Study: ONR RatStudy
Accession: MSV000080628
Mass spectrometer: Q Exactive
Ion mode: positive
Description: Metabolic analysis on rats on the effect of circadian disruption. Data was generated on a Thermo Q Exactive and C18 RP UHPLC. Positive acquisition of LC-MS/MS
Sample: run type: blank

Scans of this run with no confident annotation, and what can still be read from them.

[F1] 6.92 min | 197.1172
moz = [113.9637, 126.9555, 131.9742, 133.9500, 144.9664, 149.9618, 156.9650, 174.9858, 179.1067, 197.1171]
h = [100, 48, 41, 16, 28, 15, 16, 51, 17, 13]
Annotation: Likely formula C11H16O3 ([M+H]+, ion C11H17O3+). Much of the strong signal is not assigned to this ion.

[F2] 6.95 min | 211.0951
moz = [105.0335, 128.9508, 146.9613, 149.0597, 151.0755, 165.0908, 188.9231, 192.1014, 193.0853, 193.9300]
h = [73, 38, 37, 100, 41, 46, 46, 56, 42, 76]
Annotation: Best ion formula, uncertain: C11H15O4+.
Peak assignments: 193.0853 C11H13O3+ (loss of H2O); 165.0908 C10H13O2+ (loss of CH2O2); 151.0755 C9H11O2+ (loss of C2H4O2); 149.0597 C9H9O2+ (loss of C2H6O2); 105.0335 C7H5O+ (loss of C4H10O3)

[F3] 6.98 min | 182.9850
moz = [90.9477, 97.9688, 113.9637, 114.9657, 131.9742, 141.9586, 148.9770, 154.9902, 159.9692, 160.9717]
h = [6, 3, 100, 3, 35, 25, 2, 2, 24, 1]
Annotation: Reads as inorganic or metal-containing ion.

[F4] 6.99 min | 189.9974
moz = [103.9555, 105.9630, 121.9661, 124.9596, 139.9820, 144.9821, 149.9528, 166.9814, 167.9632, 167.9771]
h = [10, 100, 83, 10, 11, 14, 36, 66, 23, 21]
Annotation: Reads as inorganic or metal-containing ion.

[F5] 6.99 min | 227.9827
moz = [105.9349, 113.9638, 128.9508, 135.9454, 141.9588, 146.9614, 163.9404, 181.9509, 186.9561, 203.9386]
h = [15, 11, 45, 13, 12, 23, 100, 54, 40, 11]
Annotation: Reads as inorganic or metal-containing ion.

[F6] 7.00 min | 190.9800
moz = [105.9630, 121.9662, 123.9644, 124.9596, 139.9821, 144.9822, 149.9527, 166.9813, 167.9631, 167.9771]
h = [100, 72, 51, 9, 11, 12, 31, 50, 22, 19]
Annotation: Reads as inorganic or metal-containing ion.

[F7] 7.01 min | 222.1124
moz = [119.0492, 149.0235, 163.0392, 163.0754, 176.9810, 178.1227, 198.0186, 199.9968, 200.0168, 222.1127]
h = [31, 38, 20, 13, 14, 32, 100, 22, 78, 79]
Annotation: Best ion formula, uncertain: C12H16NO3+.

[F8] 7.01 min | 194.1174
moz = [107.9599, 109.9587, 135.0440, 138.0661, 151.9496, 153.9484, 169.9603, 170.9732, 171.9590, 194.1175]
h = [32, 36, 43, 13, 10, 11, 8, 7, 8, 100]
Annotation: Composition C11H16NO2+; not identified further.

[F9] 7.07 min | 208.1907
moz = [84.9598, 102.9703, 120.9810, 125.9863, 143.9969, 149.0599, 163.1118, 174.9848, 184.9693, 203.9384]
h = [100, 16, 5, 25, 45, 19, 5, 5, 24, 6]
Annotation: Best ion formula, uncertain: C10H26NO3+. This spectrum alone may not be enough to confirm it. Much of the strong signal is not assigned to this ion.

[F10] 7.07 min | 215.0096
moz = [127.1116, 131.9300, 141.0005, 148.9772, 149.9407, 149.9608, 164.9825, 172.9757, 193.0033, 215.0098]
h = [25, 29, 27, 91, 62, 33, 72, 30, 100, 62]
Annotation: No confident match or formula.

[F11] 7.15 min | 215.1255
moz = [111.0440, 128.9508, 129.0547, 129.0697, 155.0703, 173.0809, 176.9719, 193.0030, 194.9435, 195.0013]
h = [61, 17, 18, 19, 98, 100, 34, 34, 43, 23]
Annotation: Unknown.

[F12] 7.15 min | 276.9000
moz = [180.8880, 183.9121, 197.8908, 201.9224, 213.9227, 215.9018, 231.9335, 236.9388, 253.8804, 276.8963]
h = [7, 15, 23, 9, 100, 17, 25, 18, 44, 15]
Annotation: Reads as inorganic or metal-containing ion.

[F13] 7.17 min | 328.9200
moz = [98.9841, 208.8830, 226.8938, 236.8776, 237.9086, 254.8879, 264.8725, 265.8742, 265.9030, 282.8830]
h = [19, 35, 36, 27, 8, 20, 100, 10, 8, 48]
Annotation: Reads as inorganic or metal-containing ion.

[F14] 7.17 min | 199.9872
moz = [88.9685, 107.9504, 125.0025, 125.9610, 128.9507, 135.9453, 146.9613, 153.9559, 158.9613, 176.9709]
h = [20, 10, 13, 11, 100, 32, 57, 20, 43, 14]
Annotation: Reads as inorganic or metal-containing ion.

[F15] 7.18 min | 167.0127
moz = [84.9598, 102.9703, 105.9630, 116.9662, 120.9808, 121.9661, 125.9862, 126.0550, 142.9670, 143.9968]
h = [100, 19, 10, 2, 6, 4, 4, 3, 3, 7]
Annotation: Reads as inorganic or metal-containing ion.
